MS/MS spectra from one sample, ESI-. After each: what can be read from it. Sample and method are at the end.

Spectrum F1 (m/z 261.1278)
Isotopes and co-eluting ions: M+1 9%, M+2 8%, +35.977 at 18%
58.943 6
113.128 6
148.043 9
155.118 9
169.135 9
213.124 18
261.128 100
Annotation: [M-H]- of C11H22N2O3S; a weak lead is Leu-met, CSCCC(NC(=O)C(N)CC(C)C)C(=O)O or something close to it. Estimated probability 0.52. tR 6.6 min. Collision energy 57.
Possible structures for C11H22N2O3S [M-H]- (probability): 0.18 H-Ile-Met-OH, CCC(C)C(N)C(=O)NC(CCSC)C(=O)O; 0.18 Leu-met, CSCCC(NC(=O)C(N)CC(C)C)C(=O)O; 0.64 other
Peak assignments: 261.128 C11H21N2O3S- (precursor); 213.124 C10H17N2O3- (loss of CH4S); 169.135 C9H17N2O- (loss of C2H4O2S); 155.118 C8H15N2O-; 148.043 C5H10NO2S-

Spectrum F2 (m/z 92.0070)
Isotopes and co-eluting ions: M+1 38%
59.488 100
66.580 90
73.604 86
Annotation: Ion formula probably C2H3O4-. What was isolated is the M+1 isotope of that ion. tR 6.6 min. Collision energy 57.

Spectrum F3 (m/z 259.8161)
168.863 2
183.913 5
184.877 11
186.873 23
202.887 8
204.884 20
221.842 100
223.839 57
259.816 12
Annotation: Likely inorganic or metal-containing ion. Estimated probability 0.80. tR 6.6 min. Collision energy 57.

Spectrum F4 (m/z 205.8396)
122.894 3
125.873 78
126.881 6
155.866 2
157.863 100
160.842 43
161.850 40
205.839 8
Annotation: Likely inorganic or metal-containing ion. Estimated probability 0.80. tR 6.6 min. Collision energy 57.

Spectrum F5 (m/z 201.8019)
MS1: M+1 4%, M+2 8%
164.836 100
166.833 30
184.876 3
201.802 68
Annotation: Likely inorganic or metal-containing ion. A better scan would help confirm this. Estimated probability 0.78. tR 6.6 min. Collision energy 57.

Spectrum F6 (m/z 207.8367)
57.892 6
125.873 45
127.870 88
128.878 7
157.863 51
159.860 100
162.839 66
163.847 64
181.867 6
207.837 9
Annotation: Likely inorganic or metal-containing ion. Estimated probability 0.80. tR 6.6 min. Collision energy 57.

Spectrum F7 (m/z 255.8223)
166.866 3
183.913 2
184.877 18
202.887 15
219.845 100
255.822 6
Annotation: Likely inorganic or metal-containing ion. Estimated probability 0.80. tR 6.6 min. Collision energy 57.

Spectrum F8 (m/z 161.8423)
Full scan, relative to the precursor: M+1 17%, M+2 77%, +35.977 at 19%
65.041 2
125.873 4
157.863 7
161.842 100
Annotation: Likely inorganic or metal-containing ion. A better scan would help confirm this. Estimated probability 0.78. tR 6.6 min. Collision energy 57.

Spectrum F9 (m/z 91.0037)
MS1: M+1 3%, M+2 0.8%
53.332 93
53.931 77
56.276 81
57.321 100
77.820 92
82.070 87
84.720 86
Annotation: Ion formula probably C2H3O4-. A better scan would help confirm this. Much of the strong signal is not assigned to this ion. tR 6.6 min. Collision energy 57.

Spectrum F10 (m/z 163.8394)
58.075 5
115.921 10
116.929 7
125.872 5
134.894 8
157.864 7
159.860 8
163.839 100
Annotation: Likely inorganic or metal-containing ion. Estimated probability 0.80. tR 6.7 min. Collision energy 57.

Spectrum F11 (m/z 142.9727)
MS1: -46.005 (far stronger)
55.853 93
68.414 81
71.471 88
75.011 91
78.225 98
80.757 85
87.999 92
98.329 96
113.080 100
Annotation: Likely inorganic or metal-containing ion. A better scan would help confirm this. Estimated probability 0.78. tR 6.7 min. Collision energy 57.

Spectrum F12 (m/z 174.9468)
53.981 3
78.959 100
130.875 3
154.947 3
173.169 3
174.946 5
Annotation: Likely inorganic or metal-containing ion. Estimated probability 0.65. The spectrum may be mixed. tR 6.7 min. Collision energy 57.

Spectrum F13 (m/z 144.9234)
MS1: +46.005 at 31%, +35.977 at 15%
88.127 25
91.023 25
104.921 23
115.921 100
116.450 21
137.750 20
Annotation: Likely inorganic or metal-containing ion. A better scan would help confirm this. Estimated probability 0.78. tR 6.7 min. Collision energy 57.

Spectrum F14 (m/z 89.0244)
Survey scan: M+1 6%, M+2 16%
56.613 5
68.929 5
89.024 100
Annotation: Ion formula C3H5O3-; adduct and structure open. A better scan would help confirm this. tR 6.7 min. Collision energy 57.

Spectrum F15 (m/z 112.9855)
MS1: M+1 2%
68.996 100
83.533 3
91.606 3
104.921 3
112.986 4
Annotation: [M-H]- of C2HF3O2; best candidate, uncertain: Trifluoroacetic acid, O=C(O)C(F)(F)F. A better scan would help confirm this. Estimated probability 0.50. tR 6.7 min. Collision energy 57.
Possible structures for C2HF3O2 [M-H]- (probability): 0.50 Trifluoroacetic acid, O=C(O)C(F)(F)F; 0.08 2,2-difluoro-2-hydroxyacetyl fluoride, O=C(F)C(O)(F)F; 0.04 difluoromethyl carbonofluoridate, O=C(F)OC(F)F; 0.38 other
Peak assignments: 112.986 C2F3O2- (precursor); 68.996 CF3- (loss of CO2)

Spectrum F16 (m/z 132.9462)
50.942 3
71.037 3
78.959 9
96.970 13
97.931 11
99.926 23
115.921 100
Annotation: Likely inorganic or metal-containing ion. Estimated probability 0.80. The spectrum may be mixed. tR 6.7 min. Collision energy 57.

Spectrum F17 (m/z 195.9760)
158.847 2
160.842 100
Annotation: Likely inorganic or metal-containing ion. A better scan would help confirm this. Estimated probability 0.78. The spectrum may be mixed. tR 6.7 min. Collision energy 57.

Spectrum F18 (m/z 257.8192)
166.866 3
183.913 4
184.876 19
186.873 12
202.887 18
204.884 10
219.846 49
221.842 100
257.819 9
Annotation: Likely inorganic or metal-containing ion. Estimated probability 0.80. tR 6.7 min. Collision energy 57.

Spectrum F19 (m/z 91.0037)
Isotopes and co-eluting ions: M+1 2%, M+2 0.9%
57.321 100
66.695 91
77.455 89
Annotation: Ion formula probably C2H3O4-. A better scan would help confirm this. Much of the strong signal is not assigned to this ion. tR 6.7 min. Collision energy 57.

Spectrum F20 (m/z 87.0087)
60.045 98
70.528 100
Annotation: Ion formula probably C3H3O3-. A better scan would help confirm this. Much of the strong signal is not assigned to this ion. tR 6.7 min. Collision energy 57.

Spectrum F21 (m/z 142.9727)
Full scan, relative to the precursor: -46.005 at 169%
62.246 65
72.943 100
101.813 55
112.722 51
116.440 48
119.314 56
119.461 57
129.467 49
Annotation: Likely inorganic or metal-containing ion. A better scan would help confirm this. Estimated probability 0.78. tR 6.7 min. Collision energy 57.

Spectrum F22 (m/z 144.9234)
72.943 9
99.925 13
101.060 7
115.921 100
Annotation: Likely inorganic or metal-containing ion. A better scan would help confirm this. Estimated probability 0.78. tR 6.8 min. Collision energy 57.

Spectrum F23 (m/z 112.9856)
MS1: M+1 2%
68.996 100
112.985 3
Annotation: [M-H]- of C2HF3O2; best candidate, uncertain: Trifluoroacetic acid, O=C(O)C(F)(F)F. A better scan would help confirm this. Estimated probability 0.54. tR 6.8 min. Collision energy 57.
Possible structures for C2HF3O2 [M-H]- (probability): 0.54 Trifluoroacetic acid, O=C(O)C(F)(F)F; 0.09 2,2-difluoro-2-hydroxyacetyl fluoride, O=C(F)C(O)(F)F; 0.04 3,3,4-trifluorodioxetane, FC1OOC1(F)F; 0.33 other
Peak assignments: 112.985 C2F3O2- (precursor); 68.996 CF3- (loss of CO2)

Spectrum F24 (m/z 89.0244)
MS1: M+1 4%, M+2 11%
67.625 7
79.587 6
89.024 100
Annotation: Ion formula probably C3H5O3-. A better scan would help confirm this. tR 6.8 min. Collision energy 57.

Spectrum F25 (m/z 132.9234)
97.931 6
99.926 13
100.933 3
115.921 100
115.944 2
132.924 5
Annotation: Likely inorganic or metal-containing ion. Estimated probability 0.80. tR 6.8 min. Collision energy 57.

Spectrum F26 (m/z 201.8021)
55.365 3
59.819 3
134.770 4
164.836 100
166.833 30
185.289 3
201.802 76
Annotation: Likely inorganic or metal-containing ion. A better scan would help confirm this. Estimated probability 0.78. tR 6.8 min. Collision energy 57.

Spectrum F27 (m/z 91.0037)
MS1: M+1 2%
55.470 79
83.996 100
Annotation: Ion formula probably C2H3O4-. A better scan would help confirm this. Much of the strong signal is not assigned to this ion. tR 6.8 min. Collision energy 57.

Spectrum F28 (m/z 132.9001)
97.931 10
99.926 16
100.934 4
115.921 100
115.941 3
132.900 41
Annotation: Likely inorganic or metal-containing ion. Estimated probability 0.80. The spectrum may be mixed. tR 6.8 min. Collision energy 57.

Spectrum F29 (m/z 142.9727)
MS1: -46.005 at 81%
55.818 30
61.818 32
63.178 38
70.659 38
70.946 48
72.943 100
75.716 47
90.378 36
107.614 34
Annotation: Likely inorganic or metal-containing ion. Estimated probability 0.80. tR 6.8 min. Collision energy 57.

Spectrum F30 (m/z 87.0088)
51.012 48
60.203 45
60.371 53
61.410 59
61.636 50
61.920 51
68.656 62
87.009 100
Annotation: Ion formula probably C3H3O3-. A better scan would help confirm this. Much of the strong signal is not assigned to this ion. tR 6.8 min. Collision energy 57.

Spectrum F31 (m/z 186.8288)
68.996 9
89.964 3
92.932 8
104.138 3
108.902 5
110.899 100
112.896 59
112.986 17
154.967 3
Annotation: Likely inorganic or metal-containing ion. Estimated probability 0.80. tR 6.9 min. Collision energy 57.

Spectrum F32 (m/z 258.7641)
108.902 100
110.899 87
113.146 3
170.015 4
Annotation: Likely inorganic or metal-containing ion. A better scan would help confirm this. Estimated probability 0.78. tR 6.9 min. Collision energy 57.

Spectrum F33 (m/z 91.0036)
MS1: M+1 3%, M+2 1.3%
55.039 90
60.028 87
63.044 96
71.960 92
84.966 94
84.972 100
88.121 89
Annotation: Ion formula probably C2H3O4-. A better scan would help confirm this. Much of the strong signal is not assigned to this ion. tR 6.9 min. Collision energy 57.

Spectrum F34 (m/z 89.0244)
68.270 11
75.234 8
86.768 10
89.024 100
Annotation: Ion formula C3H5O3-; adduct and structure open. A better scan would help confirm this. tR 6.9 min. Collision energy 57.

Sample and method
Organism or sample type: Homo sapiens; Rickettsia parkeri
Mass spectrometer: Thermo Q Exactive HF hybrid Orbitrap
Study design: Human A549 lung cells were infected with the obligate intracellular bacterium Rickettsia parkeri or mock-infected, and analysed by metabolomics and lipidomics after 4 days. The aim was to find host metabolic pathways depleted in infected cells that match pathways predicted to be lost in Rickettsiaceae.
Strain: A549
Material: A549 cells
Treatment: Rickettsia parkeri infection
Time: 4 days
Sample metadata: genotype: Rickettsia parkeri & human
Title: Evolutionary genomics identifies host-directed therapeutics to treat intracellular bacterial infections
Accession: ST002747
